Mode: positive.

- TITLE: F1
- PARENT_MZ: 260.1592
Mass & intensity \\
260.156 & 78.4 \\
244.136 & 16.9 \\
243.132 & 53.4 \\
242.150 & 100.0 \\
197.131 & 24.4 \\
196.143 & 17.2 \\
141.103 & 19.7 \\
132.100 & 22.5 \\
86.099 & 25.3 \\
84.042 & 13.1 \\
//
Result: Losses from the precursor: NH3 to 243.132, CH2O2 + H2O to 196.143. Tentative formulas, best first: C11H22N3O4+ 0.90. Top candidate: [M+H]+ of C11H21N3O4. If C11H22N3O4+: assigned ions: 243.132 C11H19N2O4+, 242.150 C11H20N3O3+, 196.143 C10H18N3O+. Eluted at 76 s.

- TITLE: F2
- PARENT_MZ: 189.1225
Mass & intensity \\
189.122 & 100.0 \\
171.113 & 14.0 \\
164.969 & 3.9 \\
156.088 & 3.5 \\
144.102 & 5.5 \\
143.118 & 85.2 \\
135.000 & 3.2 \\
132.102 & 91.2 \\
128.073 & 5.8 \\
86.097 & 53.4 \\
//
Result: Likely Gly-Leu, CC(C)CC(NC(=O)CN)C(=O)O or a close isomer (C8H16N2O3, [M+H]+). Class: Carboxylic acids and derivatives. This scan alone may not settle the call. Eluted at 75 s.
Possible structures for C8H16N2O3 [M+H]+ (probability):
- Gly-Leu, CC(C)CC(NC(=O)CN)C(=O)O 0.76
- Gly-Ile, CCC(C)C(NC(=O)CN)C(=O)O 0.03
- something else 0.21
Fragment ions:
- m/z 189.122 C8H17N2O3+ precursor
- m/z 171.113 C8H15N2O2+ (loss of H2O)
- m/z 144.102 C7H14NO2+ (loss of CH3NO)
- m/z 143.118 C7H15N2O+ (loss of CH2O2)
- m/z 132.102 C6H14NO2+ (loss of C2H3NO)

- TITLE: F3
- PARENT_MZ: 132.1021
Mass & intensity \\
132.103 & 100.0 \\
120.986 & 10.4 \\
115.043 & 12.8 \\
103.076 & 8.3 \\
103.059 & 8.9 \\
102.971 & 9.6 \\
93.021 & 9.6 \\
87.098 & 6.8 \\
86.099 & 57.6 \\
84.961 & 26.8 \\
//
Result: The ion is C6H14NO2+. This scan alone may not settle the call. Eluted at 67 s.

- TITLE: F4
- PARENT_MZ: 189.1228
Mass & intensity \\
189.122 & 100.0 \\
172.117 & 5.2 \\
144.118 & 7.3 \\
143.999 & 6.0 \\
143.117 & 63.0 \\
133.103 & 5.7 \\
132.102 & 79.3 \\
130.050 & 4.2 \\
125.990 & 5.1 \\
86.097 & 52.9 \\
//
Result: Likely Gly-Leu, CC(C)CC(NC(=O)CN)C(=O)O or a close isomer (C8H16N2O3, [M+H]+). This scan alone may not settle the call. Eluted at 74 s.
Possible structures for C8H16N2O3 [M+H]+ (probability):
- Gly-Leu, CC(C)CC(NC(=O)CN)C(=O)O 0.76
- Gly-Ile, CCC(C)C(NC(=O)CN)C(=O)O 0.03
- something else 0.21
Fragment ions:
- m/z 189.122 C8H17N2O3+ precursor
- m/z 143.117 C7H15N2O+ (loss of CH2O2)
- m/z 132.102 C6H14NO2+ (loss of C2H3NO)
- m/z 130.050 C5H8NO3+ (loss of C3H9N)

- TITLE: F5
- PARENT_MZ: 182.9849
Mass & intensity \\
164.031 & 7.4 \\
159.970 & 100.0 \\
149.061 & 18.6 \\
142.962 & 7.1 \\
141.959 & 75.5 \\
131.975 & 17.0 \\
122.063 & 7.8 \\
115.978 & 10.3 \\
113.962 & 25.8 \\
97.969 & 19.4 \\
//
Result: Likely inorganic or metal-containing ion. Eluted at 80 s.

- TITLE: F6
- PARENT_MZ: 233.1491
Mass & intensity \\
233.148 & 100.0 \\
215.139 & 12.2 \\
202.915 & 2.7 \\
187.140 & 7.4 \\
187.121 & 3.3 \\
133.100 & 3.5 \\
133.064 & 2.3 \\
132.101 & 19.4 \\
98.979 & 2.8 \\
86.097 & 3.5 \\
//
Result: Tentatively Threonylleucine, CC(C)CC(NC(=O)C(N)C(C)O)C(=O)O or a related isomer (C10H20N2O4, [M+H]+). Class: Carboxylic acids and derivatives. Eluted at 80 s.
Possible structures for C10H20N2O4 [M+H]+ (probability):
- Threonylleucine, CC(C)CC(NC(=O)C(N)C(C)O)C(=O)O 0.22
- 2-[(3-amino-2-hydroxybutanoyl)amino]-4-methylpentanoic acid, CC(C)CC(NC(=O)C(O)C(C)N)C(=O)O 0.07
- something else 0.71
Fragment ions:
- m/z 233.148 C10H21N2O4+ precursor
- m/z 215.139 C10H19N2O3+ (loss of H2O)
- m/z 133.064 C9H9O+ (loss of CH12N2O3)
- m/z 132.101 C6H14NO2+ (loss of C4H7NO2)

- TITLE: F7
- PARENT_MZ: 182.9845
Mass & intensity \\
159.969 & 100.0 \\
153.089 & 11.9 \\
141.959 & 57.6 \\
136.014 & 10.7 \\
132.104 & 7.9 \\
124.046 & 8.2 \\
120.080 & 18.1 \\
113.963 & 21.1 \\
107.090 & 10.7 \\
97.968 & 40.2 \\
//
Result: Likely inorganic or metal-containing ion. Eluted at 79 s.

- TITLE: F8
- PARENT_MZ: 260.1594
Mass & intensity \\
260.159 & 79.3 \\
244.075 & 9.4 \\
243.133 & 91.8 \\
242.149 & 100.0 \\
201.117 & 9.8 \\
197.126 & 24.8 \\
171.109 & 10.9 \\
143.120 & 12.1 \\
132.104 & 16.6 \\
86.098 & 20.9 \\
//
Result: Likely formula C11H21N3O4 ([M+H]+, ion C11H22N3O4+). Class: Carboxylic acids and derivatives. Eluted at 72 s.
Possible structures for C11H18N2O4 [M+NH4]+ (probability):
- Pyroglutamylleucine, CC(C)CC(NC(=O)C1CCC(=O)N1)C(=O)O 0.15
- something else 0.85
Fragment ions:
- m/z 260.159 C11H22N3O4+ precursor
- m/z 243.133 C11H19N2O4+ (loss of NH3)
- m/z 242.149 C11H20N3O3+ (loss of H2O)

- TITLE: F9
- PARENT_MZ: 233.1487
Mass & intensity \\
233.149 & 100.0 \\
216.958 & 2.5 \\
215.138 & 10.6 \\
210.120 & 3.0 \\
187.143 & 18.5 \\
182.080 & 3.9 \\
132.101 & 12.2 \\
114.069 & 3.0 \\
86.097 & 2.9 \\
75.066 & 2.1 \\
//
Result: Likely formula C10H20N2O4 ([M+H]+, ion C10H21N2O4+). Eluted at 81 s.
Possible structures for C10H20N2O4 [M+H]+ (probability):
- 2-[(3-amino-2-hydroxybutanoyl)amino]-4-methylpentanoic acid, CC(C)CC(NC(=O)C(O)C(C)N)C(=O)O 0.09
- Threonylleucine, CC(C)CC(NC(=O)C(N)C(C)O)C(=O)O 0.05
- something else 0.86
Fragment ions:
- m/z 233.149 C10H21N2O4+ precursor
- m/z 215.138 C10H19N2O3+ (loss of H2O)
- m/z 187.143 C9H19N2O2+ (loss of CH2O2)
- m/z 132.101 C6H14NO2+ (loss of C4H7NO2)

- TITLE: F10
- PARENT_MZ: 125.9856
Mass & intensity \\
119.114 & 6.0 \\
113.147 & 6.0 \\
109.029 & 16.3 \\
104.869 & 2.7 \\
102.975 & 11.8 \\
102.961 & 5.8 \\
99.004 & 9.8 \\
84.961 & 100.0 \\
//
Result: Likely inorganic or metal-containing ion. Eluted at 70 s.

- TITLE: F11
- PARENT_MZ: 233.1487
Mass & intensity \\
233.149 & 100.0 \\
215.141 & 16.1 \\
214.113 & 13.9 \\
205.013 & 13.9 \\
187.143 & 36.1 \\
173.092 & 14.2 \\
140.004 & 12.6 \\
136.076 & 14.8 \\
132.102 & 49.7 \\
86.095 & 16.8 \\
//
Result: The ion is C10H21N2O4+. Eluted at 67 s.

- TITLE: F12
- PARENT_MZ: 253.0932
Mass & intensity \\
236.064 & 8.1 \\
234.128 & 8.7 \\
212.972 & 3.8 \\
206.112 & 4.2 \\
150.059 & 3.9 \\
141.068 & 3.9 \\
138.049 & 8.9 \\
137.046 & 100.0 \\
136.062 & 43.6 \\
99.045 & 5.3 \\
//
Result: Tentatively Deoxyinosine, O=c1[nH]cnc2c1ncn2C1CC(O)C(CO)O1 or a related isomer (C10H12N4O4, [M+H]+). This scan alone may not settle the call. Eluted at 79 s.
Possible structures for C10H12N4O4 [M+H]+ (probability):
- Deoxyinosine, O=c1[nH]cnc2c1ncn2C1CC(O)C(CO)O1 0.32
- O=c1[nH]cnc2c1ncn2C1OC(CO)CC1O 0.05
- something else 0.63
Fragment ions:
- m/z 137.046 C5H5N4O+ (loss of C5H8O3)
- m/z 136.062 C7H8N2O+•
- m/z 99.045 C5H7O2+ (loss of C5H6N4O2)

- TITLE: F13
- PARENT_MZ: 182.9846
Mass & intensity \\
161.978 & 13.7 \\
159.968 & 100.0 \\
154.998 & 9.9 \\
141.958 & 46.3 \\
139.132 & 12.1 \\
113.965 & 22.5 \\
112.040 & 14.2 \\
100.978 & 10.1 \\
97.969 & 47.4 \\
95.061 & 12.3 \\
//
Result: Likely inorganic or metal-containing ion. This scan alone may not settle the call. Eluted at 74 s.

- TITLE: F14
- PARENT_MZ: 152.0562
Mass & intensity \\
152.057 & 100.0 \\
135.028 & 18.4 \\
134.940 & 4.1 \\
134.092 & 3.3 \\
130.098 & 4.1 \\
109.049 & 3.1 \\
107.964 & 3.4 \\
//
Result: Ion formula probably C5H6N5O+. Eluted at 67 s.

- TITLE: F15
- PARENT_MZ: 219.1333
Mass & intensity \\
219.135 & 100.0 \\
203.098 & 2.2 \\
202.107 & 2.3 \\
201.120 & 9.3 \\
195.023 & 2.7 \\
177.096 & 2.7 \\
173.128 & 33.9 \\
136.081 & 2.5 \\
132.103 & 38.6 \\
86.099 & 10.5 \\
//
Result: The ion is C9H19N2O4+. This scan alone may not settle the call. Eluted at 79 s.

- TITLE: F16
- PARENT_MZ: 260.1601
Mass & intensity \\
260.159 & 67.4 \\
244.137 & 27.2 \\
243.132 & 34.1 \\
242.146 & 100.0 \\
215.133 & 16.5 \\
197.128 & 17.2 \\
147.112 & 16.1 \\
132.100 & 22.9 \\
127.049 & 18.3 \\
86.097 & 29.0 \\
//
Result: Likely formula C11H21N3O4 ([M+H]+, ion C11H22N3O4+). Eluted at 66 s.

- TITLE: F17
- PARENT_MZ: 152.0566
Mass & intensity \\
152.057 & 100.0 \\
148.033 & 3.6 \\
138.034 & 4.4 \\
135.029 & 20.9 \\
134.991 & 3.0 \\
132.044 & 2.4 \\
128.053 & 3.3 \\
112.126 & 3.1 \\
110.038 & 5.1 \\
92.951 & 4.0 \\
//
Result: The ion is C5H6N5O+. Eluted at 65 s.

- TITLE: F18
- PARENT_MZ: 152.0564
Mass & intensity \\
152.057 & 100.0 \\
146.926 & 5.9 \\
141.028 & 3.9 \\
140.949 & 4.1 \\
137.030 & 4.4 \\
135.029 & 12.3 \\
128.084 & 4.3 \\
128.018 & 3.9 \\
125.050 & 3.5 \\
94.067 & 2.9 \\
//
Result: The ion is C5H6N5O+. This scan alone may not settle the call. Eluted at 66 s.

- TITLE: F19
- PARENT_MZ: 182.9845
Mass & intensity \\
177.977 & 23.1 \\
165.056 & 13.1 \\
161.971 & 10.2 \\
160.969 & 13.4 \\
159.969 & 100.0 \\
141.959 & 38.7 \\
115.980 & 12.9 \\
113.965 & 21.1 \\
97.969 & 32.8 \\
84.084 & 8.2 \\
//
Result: Likely inorganic or metal-containing ion. Eluted at 72 s.

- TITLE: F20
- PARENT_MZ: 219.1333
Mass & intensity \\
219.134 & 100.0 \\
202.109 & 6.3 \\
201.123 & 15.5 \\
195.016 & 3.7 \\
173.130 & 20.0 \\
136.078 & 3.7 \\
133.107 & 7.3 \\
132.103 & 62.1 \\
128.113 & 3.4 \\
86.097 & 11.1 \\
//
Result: The ion is C9H19N2O4+. Eluted at 78 s.

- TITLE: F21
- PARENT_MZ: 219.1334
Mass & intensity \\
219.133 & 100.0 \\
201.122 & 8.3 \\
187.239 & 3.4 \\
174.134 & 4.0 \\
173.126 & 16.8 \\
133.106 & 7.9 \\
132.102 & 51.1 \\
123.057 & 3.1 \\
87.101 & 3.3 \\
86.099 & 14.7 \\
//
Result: Tentatively Serylleucine, CC(C)CC(NC(=O)C(N)CO)C(=O)O or a related isomer (C9H18N2O4, [M+H]+). Eluted at 75 s.
Possible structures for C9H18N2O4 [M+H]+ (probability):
- Serylleucine, CC(C)CC(NC(=O)C(N)CO)C(=O)O 0.22
- CC(C)CC(NC(=O)C(O)CN)C(=O)O 0.07
- something else 0.71
Fragment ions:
- m/z 219.133 C9H19N2O4+ precursor
- m/z 201.122 C9H17N2O3+ (loss of H2O)
- m/z 132.102 C6H14NO2+ (loss of C3H5NO2)

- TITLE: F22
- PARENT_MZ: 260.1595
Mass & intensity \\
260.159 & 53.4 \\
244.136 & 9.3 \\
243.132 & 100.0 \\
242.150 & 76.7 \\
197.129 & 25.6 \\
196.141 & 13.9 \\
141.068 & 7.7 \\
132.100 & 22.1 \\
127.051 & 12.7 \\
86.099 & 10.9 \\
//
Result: The ion is C11H22N3O4+. This scan alone may not settle the call. Eluted at 73 s.

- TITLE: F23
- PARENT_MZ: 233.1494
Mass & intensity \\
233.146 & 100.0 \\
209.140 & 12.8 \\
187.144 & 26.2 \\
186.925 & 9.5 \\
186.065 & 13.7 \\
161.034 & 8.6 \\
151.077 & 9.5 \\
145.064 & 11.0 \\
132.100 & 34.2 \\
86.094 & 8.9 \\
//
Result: Losses from the precursor: CH2O2 to 187.144. Eluted at 65 s.

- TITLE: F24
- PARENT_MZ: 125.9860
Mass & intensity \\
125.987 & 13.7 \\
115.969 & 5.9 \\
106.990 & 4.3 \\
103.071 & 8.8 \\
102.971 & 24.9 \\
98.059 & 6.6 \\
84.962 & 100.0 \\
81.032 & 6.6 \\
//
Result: Probably not a sample metabolite as such: calcium adduct ion, CaC3H4NO2+. Eluted at 68 s.

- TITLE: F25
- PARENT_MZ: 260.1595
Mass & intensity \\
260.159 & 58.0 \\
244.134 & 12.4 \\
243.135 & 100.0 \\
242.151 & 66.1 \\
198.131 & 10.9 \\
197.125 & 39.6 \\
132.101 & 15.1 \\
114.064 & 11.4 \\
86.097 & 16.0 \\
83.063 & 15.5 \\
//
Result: Likely formula C11H21N3O4 ([M+H]+, ion C11H22N3O4+). This scan alone may not settle the call. Eluted at 74 s.
Possible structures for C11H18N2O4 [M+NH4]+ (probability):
- Pyroglutamylleucine, CC(C)CC(NC(=O)C1CCC(=O)N1)C(=O)O 0.13
- something else 0.87
Fragment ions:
- m/z 260.159 C11H22N3O4+ precursor
- m/z 243.135 C11H19N2O4+ (loss of NH3)
- m/z 242.151 C11H20N3O3+ (loss of H2O)
- m/z 132.101 C6H14NO2+ (loss of C5H8N2O2)

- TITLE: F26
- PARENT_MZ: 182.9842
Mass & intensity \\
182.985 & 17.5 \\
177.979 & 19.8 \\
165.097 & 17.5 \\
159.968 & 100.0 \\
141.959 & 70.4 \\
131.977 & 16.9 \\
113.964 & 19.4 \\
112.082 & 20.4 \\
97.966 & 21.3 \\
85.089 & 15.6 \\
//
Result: Likely inorganic or metal-containing ion. This scan alone may not settle the call. Eluted at 70 s.

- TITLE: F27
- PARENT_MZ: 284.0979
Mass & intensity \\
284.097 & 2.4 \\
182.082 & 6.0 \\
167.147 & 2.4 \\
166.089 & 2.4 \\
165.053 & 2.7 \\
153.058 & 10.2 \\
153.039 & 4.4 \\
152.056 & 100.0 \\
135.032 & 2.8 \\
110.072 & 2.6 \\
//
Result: The ion is C10H14N5O5+. This scan alone may not settle the call. Eluted at 66 s.

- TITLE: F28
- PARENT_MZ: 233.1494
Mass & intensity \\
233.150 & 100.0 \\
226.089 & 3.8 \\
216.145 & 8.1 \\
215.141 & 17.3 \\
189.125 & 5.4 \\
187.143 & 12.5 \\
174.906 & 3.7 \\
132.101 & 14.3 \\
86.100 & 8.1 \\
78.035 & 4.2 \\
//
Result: The ion is C10H21N2O4+. This scan alone may not settle the call. Eluted at 79 s.

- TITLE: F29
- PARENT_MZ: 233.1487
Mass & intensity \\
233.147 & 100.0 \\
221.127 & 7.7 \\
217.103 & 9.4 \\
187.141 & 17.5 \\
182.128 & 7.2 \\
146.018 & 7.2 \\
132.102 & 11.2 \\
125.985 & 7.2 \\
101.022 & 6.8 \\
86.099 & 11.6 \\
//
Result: The ion is C10H21N2O4+. This scan alone may not settle the call. Eluted at 66 s.

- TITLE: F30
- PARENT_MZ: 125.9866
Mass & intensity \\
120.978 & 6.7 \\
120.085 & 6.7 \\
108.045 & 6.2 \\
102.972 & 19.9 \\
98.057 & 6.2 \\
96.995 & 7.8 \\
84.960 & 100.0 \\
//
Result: Probably not a sample metabolite as such: calcium adduct ion, CaC3H4NO2+. Eluted at 71 s.

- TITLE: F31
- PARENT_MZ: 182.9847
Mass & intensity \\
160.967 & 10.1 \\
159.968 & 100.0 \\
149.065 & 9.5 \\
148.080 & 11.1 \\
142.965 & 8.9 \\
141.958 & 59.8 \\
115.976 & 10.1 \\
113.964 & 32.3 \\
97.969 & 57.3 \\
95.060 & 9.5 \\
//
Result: Likely inorganic or metal-containing ion. Eluted at 72 s.

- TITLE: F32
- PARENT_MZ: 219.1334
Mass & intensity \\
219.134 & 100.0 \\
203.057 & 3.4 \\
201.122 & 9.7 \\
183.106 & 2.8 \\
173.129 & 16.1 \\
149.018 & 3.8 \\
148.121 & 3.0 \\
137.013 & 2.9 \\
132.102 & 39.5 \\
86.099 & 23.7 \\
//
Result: Likely Serylleucine, CC(C)CC(NC(=O)C(N)CO)C(=O)O or a close isomer (C9H18N2O4, [M+H]+). Class: Carboxylic acids and derivatives. Eluted at 77 s.
Possible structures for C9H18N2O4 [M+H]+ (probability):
- Serylleucine, CC(C)CC(NC(=O)C(N)CO)C(=O)O 0.43
- Ser-Ile, CCC(C)C(NC(=O)C(N)CO)C(=O)O 0.08
- CC(C)CC(NC(=O)C(O)CN)C(=O)O 0.05
- something else 0.44
Fragment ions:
- m/z 219.134 C9H19N2O4+ precursor
- m/z 201.122 C9H17N2O3+ (loss of H2O)
- m/z 173.129 C8H17N2O2+ (loss of CH2O2)
- m/z 132.102 C6H14NO2+ (loss of C3H5NO2)

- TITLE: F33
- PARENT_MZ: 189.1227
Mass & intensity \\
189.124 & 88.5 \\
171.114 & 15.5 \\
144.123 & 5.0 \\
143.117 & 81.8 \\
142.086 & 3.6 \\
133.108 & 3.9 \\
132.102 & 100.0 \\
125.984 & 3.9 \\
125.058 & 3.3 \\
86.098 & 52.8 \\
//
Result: The ion is C8H17N2O3+. Class: Carboxylic acids and derivatives. This scan alone may not settle the call. Eluted at 76 s.
Fragment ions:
- m/z 189.124 C8H17N2O3+ precursor
- m/z 143.117 C7H15N2O+ (loss of CH2O2)
- m/z 132.102 C6H14NO2+ (loss of C2H3NO)

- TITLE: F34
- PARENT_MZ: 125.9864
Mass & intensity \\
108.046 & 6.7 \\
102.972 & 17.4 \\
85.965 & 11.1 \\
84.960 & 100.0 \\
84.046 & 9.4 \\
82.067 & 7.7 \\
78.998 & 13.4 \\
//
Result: Probably not a sample metabolite as such: calcium adduct ion, CaC3H4NO2+. Eluted at 66 s.

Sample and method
Species: Mus musculus
Instrument: maXis
Preparation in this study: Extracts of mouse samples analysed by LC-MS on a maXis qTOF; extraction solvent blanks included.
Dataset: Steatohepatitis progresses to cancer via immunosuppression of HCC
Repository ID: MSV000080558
